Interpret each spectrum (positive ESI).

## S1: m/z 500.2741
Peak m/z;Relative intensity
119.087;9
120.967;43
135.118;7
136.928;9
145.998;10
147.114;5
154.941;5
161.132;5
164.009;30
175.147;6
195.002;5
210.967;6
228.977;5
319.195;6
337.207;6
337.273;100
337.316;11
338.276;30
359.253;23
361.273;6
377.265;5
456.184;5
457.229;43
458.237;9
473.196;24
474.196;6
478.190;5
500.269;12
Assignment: Likely the lipid LPE 18:2 (C23H44NO7P, [M+Na]+). It comes off at 328 s.
Peak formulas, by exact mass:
m/z 119.087 C9H11+
m/z 120.967 C2H2O4P+
m/z 135.118 C10H15+
m/z 145.998 C2H6NNaO3P+
m/z 161.132 C12H17+
m/z 195.002 C3H9NaO6P+
m/z 359.253 C21H36NaO3+
m/z 361.273 C21H38NaO3+
m/z 377.265 C21H38NaO4+
m/z 457.229 C21H39NaO7P+ (loss of C2H5N)
m/z 500.269 C23H44NNaO7P+ (precursor)

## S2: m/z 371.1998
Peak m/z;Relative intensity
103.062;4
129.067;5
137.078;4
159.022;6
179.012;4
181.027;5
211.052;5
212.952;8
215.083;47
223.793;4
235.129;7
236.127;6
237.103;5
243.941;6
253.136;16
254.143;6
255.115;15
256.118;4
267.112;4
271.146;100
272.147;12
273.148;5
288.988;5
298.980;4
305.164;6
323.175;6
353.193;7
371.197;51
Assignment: Ion formula probably C21H27N2O4+. This scan alone may not settle the call. It comes off at 254 s.
Peak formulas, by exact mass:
m/z 129.067 C5H9N2O2+
m/z 211.052 C12H7N2O2+
m/z 215.083 C12H11N2O2+
m/z 236.127 C13H18NO3+
m/z 237.103 C15H13N2O+
m/z 253.136 C16H17N2O+
m/z 267.112 C16H15N2O2+
m/z 271.146 C16H19N2O2+
m/z 305.164 C20H21N2O+ (loss of CH6O3)
m/z 323.175 C20H23N2O2+ (loss of CH4O2)
m/z 371.197 C21H27N2O4+ (precursor)

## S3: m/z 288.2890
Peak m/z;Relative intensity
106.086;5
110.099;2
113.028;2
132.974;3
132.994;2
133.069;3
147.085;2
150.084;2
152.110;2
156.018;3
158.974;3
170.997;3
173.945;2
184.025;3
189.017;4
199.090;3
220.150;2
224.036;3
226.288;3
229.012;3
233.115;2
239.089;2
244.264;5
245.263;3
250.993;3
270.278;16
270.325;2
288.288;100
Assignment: Ion formula probably C17H38NO2+. It comes off at 276 s.

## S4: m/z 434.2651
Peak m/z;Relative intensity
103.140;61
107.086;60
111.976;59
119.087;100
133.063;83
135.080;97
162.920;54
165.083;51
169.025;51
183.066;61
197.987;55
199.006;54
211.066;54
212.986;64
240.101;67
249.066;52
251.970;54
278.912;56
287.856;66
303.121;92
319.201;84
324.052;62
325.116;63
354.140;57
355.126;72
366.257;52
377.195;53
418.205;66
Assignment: Ion formula probably C21H41NO6P+. Another ion of the same compound would help confirm this. Some main peaks are unassigned, so the spectrum may be mixed. It comes off at 317 s.

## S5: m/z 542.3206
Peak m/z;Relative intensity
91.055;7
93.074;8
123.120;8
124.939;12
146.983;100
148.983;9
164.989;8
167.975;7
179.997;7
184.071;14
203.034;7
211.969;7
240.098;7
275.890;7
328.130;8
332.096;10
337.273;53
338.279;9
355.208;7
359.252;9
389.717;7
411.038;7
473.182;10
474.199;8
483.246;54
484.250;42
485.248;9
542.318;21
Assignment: Likely the lipid LPC 18:2 (C26H50NO7P, [M+Na]+). It comes off at 330 s.
Peak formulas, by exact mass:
m/z 91.055 C7H7+
m/z 328.130 C13H24NNaO5P+
m/z 483.246 C23H41NaO7P+ (loss of C3H9N)
m/z 542.318 C26H50NNaO7P+ (precursor)

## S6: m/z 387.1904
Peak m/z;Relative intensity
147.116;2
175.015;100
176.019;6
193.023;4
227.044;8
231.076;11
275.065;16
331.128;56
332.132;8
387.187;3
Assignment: Ion formula probably C19H32O6P+. It comes off at 289 s.
Peak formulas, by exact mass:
m/z 175.015 C6H8O4P+
m/z 227.044 C10H12O4P+
m/z 231.076 C10H16O4P+
m/z 275.065 C11H16O6P+
m/z 331.128 C15H24O6P+ (loss of C4H8)
Candidates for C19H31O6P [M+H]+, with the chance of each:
CC(C)(C)c1ccc(OP2(=O)OCC(CO)(CO)CO2)c(C(C)(C)C)c1 (in silico), p=0.18
none of these, p=0.82

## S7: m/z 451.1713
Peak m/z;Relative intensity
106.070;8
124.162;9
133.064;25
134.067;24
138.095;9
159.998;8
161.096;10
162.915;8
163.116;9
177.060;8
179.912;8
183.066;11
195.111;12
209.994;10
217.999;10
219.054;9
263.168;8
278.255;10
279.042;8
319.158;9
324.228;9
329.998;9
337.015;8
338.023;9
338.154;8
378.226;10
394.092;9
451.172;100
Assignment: Ion formula probably C24H28NaO7+. Another ion of the same compound would help confirm this. It comes off at 249 s.

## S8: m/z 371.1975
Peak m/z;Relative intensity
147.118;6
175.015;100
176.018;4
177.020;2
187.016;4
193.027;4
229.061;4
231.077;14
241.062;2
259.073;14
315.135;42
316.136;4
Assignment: Ion formula probably C19H32O5P+. This scan alone may not settle the call. It comes off at 349 s.
Peak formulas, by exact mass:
m/z 147.118 C11H15+
m/z 175.015 C6H8O4P+
m/z 231.077 C10H16O4P+
m/z 259.073 C11H16O5P+
m/z 315.135 C15H24O5P+ (loss of C4H8)

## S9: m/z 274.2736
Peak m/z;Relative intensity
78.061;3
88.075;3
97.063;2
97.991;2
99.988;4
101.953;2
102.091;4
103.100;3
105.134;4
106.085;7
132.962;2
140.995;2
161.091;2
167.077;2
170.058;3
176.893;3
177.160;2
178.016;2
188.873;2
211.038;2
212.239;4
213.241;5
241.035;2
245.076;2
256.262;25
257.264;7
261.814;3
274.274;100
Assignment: Ion formula probably C16H36NO2+. It comes off at 248 s.
Peak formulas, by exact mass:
m/z 88.075 C4H10NO+
m/z 97.063 C6H9O+
m/z 102.091 C5H12NO+
m/z 106.085 C4H12NO2+
m/z 212.239 C14H30N+ (loss of C2H6O2)
m/z 256.262 C16H34NO+ (loss of H2O)
m/z 274.274 C16H36NO2+ (precursor)
Candidates, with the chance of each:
Palmitic acid, CCCCCCCCCCCCCCCC(=O)O as [M+NH4]+, p=0.28
Lauryldiethanolamine, CCCCCCCCCCCCN(CCO)CCO as [M+H]+, p=0.07
none of these, p=0.65

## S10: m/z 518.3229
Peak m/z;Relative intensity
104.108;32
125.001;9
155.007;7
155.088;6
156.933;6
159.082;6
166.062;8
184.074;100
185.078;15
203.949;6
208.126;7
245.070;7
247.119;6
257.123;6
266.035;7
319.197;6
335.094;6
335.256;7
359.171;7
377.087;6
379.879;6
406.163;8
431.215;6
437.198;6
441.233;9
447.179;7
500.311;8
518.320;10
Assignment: Tentatively the lipid LPC 18:3 (C26H48NO7P, [M+H]+). It comes off at 314 s.
Peak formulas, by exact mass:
m/z 104.108 C5H14NO+
m/z 125.001 C2H6O4P+
m/z 159.082 C11H11O+
m/z 166.062 C5H13NO3P+
m/z 335.256 C21H35O3+
m/z 431.215 C21H36O7P+ (loss of C5H13N)
m/z 500.311 C26H47NO6P+ (loss of H2O)
m/z 518.320 C26H49NO7P+ (precursor)

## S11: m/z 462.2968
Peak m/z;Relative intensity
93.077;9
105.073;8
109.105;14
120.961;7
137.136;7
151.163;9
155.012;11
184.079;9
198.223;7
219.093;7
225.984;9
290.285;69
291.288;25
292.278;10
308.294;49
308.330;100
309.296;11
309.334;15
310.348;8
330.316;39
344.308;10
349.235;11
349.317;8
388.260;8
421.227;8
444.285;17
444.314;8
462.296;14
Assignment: Ion formula probably C23H45NO6P+. This scan alone may not settle the call. It comes off at 352 s.
Peak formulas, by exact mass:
m/z 198.223 C13H28N+
m/z 290.285 C20H36N+
m/z 308.294 C20H38NO+
m/z 308.330 C21H42N+
m/z 310.348 C21H44N+
m/z 388.260 C20H39NO4P+ (loss of C3H6O2)
m/z 444.285 C23H43NO5P+ (loss of H2O)
m/z 462.296 C23H45NO6P+ (precursor)

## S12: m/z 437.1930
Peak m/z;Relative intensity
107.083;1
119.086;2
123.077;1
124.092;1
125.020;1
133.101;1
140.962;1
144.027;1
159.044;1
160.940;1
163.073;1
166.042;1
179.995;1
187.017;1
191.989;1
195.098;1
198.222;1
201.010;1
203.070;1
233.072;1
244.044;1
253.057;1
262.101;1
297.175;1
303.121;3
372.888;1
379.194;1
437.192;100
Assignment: Ion formula probably C24H30NaO6+. This scan alone may not settle the call. It comes off at 279 s.

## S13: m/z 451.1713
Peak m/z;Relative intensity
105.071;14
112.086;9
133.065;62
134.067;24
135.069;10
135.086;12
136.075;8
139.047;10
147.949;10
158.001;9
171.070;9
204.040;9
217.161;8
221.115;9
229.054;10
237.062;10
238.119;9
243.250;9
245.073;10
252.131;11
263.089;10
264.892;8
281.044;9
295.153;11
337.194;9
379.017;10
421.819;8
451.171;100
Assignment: Ion formula C24H28NaO7+; adduct and structure open. Another ion of the same compound would help confirm this. It comes off at 251 s.

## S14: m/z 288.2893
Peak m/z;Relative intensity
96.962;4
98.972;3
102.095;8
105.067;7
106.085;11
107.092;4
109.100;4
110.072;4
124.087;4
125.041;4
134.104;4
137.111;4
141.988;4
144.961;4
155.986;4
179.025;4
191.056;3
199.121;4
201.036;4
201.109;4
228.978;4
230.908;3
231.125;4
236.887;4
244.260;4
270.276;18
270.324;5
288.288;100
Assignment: Ion formula probably C17H38NO2+. It comes off at 274 s.

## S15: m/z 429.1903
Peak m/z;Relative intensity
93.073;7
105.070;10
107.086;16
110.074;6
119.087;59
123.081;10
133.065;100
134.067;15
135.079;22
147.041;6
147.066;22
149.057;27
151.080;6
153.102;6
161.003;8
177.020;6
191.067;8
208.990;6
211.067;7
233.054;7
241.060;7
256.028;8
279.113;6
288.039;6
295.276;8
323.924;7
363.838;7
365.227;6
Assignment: Ion formula probably C24H29O7+. It comes off at 252 s.
Peak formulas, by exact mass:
m/z 105.070 C8H9+
m/z 107.086 C8H11+
m/z 119.087 C9H11+
m/z 123.081 C8H11O+
m/z 133.065 C9H9O+
m/z 135.079 C9H11O+
m/z 147.066 C6H11O4+

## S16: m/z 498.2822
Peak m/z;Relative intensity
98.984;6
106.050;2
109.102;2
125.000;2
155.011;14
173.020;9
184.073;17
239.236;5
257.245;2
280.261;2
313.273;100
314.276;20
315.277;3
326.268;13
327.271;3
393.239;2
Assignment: Tentatively the lipid LPS 16:0 (C22H44NO9P, [M+H]+). It comes off at 342 s.
Peak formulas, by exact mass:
m/z 98.984 H4O4P+
m/z 155.011 C3H8O5P+
m/z 173.020 C3H10O6P+
m/z 239.236 C16H31O+
m/z 313.273 C19H37O3+
m/z 326.268 C19H36NO3+

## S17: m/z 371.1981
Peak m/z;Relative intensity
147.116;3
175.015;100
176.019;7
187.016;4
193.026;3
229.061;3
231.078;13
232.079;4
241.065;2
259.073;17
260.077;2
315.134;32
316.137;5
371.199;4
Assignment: Ion formula probably C19H32O5P+. This scan alone may not settle the call. It comes off at 351 s.
Peak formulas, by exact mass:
m/z 175.015 C6H8O4P+
m/z 231.078 C10H16O4P+
m/z 259.073 C11H16O5P+
m/z 315.134 C15H24O5P+ (loss of C4H8)
m/z 371.199 C19H32O5P+ (precursor)

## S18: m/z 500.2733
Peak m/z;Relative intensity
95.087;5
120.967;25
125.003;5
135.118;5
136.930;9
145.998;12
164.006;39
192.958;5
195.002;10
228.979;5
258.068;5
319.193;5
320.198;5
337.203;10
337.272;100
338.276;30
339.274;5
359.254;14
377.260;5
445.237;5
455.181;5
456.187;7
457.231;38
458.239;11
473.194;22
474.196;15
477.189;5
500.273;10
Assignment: Likely the lipid LPE 18:2 (C23H44NO7P, [M+Na]+). It comes off at 327 s.
Peak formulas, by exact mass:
m/z 120.967 C2H2O4P+
m/z 135.118 C10H15+
m/z 145.998 C2H6NNaO3P+
m/z 164.006 C2H8NNaO4P+
m/z 195.002 C3H9NaO6P+
m/z 359.254 C21H36NaO3+
m/z 457.231 C21H39NaO7P+ (loss of C2H5N)
m/z 500.273 C23H44NNaO7P+ (precursor)

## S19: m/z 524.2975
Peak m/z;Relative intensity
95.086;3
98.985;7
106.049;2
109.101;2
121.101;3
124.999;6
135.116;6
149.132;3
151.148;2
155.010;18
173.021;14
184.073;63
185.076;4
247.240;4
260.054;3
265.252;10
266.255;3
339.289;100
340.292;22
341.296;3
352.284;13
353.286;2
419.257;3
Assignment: Tentatively the lipid LPS 18:1 (C24H46NO9P, [M+H]+). It comes off at 360 s.
Peak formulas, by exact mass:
m/z 98.985 H4O4P+
m/z 124.999 C2H6O4P+
m/z 135.116 C10H15+
m/z 155.010 C3H8O5P+
m/z 173.021 C3H10O6P+
m/z 265.252 C18H33O+
m/z 339.289 C21H39O3+
m/z 352.284 C21H38NO3+

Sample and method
Sample origin: Homo sapiens
MS platform: maXis
Preparation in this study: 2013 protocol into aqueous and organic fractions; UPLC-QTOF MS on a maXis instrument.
Method: organic extract, maXis
Material: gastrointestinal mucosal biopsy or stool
Study: Human dataset
